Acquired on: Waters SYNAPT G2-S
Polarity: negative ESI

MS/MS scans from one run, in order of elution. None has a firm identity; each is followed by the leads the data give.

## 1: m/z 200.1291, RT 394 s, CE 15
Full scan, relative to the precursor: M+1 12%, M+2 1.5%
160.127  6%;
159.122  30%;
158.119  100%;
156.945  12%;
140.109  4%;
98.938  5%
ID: C10H18NO3-; most likely C10H19NO3 as [M-H]-. No structure assigned. A better scan would help confirm this.
Annotated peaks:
  158.119 C8H16NO2- loss of C2H2O
Candidates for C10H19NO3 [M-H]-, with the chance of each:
  N-Acetylaminooctanoic acid, CCCCCCC(NC(C)=O)C(=O)O: 0.21
  2-acetamido-6-methylheptanoic acid, CC(=O)NC(CCCC(C)C)C(=O)O: 0.08
  something else: 0.71

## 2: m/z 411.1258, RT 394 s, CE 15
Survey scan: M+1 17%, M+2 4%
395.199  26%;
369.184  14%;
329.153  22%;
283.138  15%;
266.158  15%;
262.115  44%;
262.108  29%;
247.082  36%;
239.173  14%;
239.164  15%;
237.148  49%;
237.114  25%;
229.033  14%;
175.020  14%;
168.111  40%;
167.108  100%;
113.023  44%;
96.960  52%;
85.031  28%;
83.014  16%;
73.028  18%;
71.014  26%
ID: The ion is C17H24NaO10-. Another ion of the same compound would help confirm this.

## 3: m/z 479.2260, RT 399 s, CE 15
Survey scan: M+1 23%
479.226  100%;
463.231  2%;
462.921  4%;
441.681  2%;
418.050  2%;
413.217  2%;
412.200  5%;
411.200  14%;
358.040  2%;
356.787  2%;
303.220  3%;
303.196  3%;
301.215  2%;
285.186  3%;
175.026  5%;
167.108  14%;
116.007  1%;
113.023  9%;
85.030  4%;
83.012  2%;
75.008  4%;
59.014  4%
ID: Best ion formula, uncertain: C25H35O9-. A better scan would help confirm this.
Annotated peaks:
  59.014 C2H3O2-
  75.008 C2H3O3-
  85.030 C4H5O2-
  113.023 C5H5O3-
  167.108 C10H15O2-
  175.026 C6H7O6-
  285.186 C19H25O2- loss of C6H10O7
  301.215 C20H29O2- loss of C5H6O7
  303.196 C19H27O3- loss of C6H8O6
  411.200 C21H31O8- loss of C4H4O
  413.217 C21H33O8- loss of C4H2O
  479.226 precursor
Candidates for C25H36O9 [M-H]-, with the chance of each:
  11-Oxo-androsterone glucuronide, CC12CC(=O)C3C(CCC4CC(OC5OC(C(=O)O)C(O)C(O)C5O)CCC43C)C1CCC2=O: 0.25
  CC12CCC(=O)C=C1CCC1C2C(OC2OC(C(=O)O)C(O)C(O)C2O)CC2(C)C(O)CCC12: 0.05
  CC12C=CC(=O)CC1CCC1(O)C2CCC2(C)C(OC3OC(C(=O)O)C(O)C(O)C3O)CCC21: 0.05
  something else: 0.65

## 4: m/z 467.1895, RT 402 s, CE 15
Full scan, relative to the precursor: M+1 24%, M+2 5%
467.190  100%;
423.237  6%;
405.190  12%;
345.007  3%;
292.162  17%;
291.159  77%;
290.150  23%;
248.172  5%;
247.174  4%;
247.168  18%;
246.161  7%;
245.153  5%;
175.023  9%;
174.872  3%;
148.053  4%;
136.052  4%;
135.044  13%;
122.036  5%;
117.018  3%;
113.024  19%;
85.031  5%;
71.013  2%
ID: Best ion formula, uncertain: C23H31O10-. A better scan would help confirm this.
Annotated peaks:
  85.031 C4H5O2-
  113.024 C5H5O3-
  291.159 C17H23O4- loss of C6H8O6
  405.190 C22H29O7- loss of CH2O3
  467.190 precursor

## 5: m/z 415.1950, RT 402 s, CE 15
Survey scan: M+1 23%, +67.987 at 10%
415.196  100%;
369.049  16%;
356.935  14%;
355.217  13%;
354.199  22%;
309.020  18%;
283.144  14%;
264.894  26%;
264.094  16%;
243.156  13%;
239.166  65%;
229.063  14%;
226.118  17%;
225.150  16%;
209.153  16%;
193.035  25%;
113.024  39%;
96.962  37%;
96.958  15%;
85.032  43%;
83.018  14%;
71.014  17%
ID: Best ion formula, uncertain: C20H31O9-. A better scan would help confirm this.

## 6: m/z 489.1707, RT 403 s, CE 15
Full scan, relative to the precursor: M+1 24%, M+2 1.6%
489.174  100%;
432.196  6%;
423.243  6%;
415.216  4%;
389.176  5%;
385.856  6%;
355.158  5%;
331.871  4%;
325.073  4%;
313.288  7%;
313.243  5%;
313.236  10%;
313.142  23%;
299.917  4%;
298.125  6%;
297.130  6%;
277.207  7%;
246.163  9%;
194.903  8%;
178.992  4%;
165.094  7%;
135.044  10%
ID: Best ion formula, uncertain: C23H30NaO10-. Another ion of the same compound would help confirm this.

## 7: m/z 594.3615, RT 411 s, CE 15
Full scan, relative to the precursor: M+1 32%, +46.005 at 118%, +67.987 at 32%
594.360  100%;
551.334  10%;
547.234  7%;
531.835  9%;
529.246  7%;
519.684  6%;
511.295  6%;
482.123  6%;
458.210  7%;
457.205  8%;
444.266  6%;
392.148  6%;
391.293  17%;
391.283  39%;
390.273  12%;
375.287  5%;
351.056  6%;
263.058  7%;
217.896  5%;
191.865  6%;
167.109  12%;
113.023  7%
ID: The ion is C32H52NO9-. A better scan would help confirm this.

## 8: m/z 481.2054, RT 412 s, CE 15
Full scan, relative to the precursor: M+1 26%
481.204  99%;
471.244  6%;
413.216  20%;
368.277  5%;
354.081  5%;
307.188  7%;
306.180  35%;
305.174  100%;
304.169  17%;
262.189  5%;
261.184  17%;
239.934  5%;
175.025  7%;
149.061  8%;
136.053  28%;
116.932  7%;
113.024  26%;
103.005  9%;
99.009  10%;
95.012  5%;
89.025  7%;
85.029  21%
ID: Best ion formula, uncertain: C24H33O10-. A better scan would help confirm this.
Annotated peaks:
  85.029 C4H5O2-
  89.025 C3H5O3-
  99.009 C4H3O3-
  103.005 C3H3O4-
  113.024 C5H5O3-
  149.061 C9H9O2-
  175.025 C6H7O6-
  261.184 C17H25O2-
  305.174 C18H25O4- loss of C6H8O6
  481.204 precursor

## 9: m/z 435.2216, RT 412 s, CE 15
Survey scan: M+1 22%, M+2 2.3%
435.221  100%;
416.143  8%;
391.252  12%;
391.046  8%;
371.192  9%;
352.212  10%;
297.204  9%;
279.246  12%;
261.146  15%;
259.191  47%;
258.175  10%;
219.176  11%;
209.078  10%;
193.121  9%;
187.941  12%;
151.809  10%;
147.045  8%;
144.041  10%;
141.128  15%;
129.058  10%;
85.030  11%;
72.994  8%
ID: Neutral losses: C6H8O6 to 259.191.

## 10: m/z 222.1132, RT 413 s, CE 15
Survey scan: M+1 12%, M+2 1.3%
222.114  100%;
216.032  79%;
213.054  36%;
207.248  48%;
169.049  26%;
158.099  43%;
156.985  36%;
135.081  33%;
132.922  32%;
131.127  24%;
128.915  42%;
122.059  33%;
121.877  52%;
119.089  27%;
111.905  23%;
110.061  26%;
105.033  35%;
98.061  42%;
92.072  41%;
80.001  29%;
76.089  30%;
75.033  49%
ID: Best ion formula, uncertain: C12H16NO3-. Some main peaks are unassigned, so the spectrum may be mixed.

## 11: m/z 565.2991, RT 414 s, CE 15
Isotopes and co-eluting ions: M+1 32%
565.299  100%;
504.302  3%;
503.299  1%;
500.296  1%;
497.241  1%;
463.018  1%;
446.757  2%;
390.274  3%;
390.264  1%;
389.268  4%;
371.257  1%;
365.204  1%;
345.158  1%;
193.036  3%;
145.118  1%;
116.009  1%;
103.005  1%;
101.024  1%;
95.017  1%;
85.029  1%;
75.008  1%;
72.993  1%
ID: The ion is C30H45O10-. A better scan would help confirm this.

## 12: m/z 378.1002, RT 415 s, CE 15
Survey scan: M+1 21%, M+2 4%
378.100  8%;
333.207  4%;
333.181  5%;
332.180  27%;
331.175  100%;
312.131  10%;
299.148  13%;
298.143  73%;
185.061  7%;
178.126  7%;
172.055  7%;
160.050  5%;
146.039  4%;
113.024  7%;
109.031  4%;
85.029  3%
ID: The ion is C18H20NO6S-. A better scan would help confirm this. Some main peaks are unassigned, so the spectrum may be mixed.

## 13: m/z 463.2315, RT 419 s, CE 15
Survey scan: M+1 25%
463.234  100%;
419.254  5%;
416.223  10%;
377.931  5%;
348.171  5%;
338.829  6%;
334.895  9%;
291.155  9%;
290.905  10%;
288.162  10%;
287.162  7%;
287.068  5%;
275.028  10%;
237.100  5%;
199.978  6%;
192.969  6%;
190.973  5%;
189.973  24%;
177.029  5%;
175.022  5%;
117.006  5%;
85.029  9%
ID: Best ion formula, uncertain: C25H35O8-. A better scan would help confirm this.

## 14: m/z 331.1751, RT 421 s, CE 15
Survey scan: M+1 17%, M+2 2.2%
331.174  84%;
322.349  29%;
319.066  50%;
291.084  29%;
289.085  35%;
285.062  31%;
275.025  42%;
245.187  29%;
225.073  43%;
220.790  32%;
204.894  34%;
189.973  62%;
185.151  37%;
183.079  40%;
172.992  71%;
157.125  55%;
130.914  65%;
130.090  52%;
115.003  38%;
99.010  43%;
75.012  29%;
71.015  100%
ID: Unknown.

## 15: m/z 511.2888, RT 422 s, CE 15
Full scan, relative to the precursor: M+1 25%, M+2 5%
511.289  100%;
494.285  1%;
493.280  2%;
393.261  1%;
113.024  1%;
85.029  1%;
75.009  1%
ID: Best ion formula, uncertain: C27H43O9-. This spectrum alone may not be enough to confirm it.
Annotated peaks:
  75.009 C2H3O3-
  85.029 C4H5O2-
  113.024 C5H5O3-
  493.280 C27H41O8- loss of H2O
  511.289 precursor
Candidates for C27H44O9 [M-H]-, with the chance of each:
  CC12CCC(O)CC1CCC1C2CCC2(C)C(C(CO)OC3OC(C(=O)O)C(O)C(O)C3O)CCC12: 0.12
  Pregnanetriol 3a-O-b-glucuronide, CC(O)C1(O)CCC2C3CCC4CC(OC5OC(C(=O)O)C(O)C(O)C5O)CCC4(C)C3CCC21C: 0.06
  CC(O)C1CCC2C3CC(OC4OC(C(=O)O)C(O)C(O)C4O)C4CC(O)CCC4(C)C3CCC12C: 0.04
  CC(O)C1CCC2C3CC(O)C4CC(OC5OC(C(=O)O)C(O)C(O)C5O)CCC4(C)C3CCC12C: 0.04
  something else: 0.74

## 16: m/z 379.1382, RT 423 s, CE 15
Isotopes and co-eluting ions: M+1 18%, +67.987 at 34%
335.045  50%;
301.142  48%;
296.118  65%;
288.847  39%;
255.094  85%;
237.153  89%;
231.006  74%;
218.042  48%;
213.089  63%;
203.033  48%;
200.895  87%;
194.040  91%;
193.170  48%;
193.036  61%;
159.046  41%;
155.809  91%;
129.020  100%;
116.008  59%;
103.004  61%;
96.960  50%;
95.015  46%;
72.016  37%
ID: Best ion formula, uncertain: C19H23O8-. A better scan would help confirm this. Some main peaks are unassigned, so the spectrum may be mixed.

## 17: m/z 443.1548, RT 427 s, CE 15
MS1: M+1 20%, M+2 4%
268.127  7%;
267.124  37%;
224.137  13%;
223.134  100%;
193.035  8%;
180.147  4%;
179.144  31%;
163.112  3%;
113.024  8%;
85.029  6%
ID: Best ion formula, uncertain: C20H27O11-.
Annotated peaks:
  85.029 C4H5O2-
  113.024 C5H5O3-
  179.144 C12H19O-
  193.035 C6H9O7-
  223.134 C13H19O3-
  267.124 C14H19O5- loss of C6H8O6
Candidates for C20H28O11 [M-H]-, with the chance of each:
  CC12CCC(C(=O)OC3OC(C(=O)O)C(O)C(O)C3O)C(CCC(=O)O)C1CCC2=O: 0.38
  something else: 0.62

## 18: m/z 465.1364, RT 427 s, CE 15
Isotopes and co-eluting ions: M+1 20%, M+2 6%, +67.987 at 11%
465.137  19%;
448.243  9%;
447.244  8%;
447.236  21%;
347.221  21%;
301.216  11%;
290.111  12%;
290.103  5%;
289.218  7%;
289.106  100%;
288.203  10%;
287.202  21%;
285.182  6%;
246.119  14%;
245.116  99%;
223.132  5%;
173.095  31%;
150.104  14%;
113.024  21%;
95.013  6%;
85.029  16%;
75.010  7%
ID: Best ion formula, uncertain: C20H26NaO11-. Another ion of the same compound would help confirm this.
Annotated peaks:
  75.010 C2H3O3-
  85.029 C4H5O2-
  113.024 C5H5O3-
  173.095 C10H14NaO-
  245.116 C13H18NaO3-
  289.106 C14H18NaO5- loss of C6H8O6
  465.137 precursor

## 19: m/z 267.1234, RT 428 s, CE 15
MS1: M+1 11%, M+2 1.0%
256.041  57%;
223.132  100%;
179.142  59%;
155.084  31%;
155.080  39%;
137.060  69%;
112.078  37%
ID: Best ion formula, uncertain: C14H19O5-. Some main peaks are unassigned, so the spectrum may be mixed.

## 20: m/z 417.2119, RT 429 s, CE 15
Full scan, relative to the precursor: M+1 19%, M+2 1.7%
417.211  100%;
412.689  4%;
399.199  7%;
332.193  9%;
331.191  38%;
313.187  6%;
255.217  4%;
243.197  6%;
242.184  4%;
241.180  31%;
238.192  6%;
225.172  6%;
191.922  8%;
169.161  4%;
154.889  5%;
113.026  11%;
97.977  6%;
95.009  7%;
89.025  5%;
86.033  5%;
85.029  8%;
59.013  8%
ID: Best ion formula, uncertain: C20H33O9-.

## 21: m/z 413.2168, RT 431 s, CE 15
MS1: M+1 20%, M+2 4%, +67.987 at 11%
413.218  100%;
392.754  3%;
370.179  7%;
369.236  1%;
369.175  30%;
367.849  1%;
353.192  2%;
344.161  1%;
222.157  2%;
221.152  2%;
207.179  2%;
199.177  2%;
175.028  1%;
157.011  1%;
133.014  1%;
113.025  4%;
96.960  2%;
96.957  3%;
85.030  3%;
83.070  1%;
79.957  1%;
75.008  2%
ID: Best ion formula, uncertain: C21H33O8-. A better scan would help confirm this.

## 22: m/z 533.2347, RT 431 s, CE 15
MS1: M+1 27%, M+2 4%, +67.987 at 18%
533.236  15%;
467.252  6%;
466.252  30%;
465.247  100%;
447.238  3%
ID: Tentatively Androsterone glucuronide, CC12CCC3C(CCC4CC(OC5OC(C(=O)O)C(O)C(O)C5O)CCC43C)C1CCC2=O or a related isomer (C25H38O8, [M-H+HCOONa]-). Another ion of the same compound would help confirm this.
